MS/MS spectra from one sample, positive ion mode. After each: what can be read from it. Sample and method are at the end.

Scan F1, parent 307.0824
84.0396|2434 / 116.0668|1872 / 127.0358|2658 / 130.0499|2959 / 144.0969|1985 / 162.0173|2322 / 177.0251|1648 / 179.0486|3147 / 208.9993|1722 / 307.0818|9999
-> Small ions: 130.0499 C5H8NO3+. tR 22 s.

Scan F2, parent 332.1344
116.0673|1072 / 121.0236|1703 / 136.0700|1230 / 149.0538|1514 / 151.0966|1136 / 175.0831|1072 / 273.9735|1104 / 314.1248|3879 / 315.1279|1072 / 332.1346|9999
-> No confident match or formula. tR 27 s.

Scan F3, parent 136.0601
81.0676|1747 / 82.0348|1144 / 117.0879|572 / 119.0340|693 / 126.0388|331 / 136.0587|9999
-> Precursor loses NH3 to 119.0340. Tentative composition C4H10NO4+. Possibly formed in the source. tR 33 s.

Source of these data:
Sample origin: Citrus sinensis
MS platform: maXis 4G
This injection: extract: ethanol (100%); material: leaf
Title: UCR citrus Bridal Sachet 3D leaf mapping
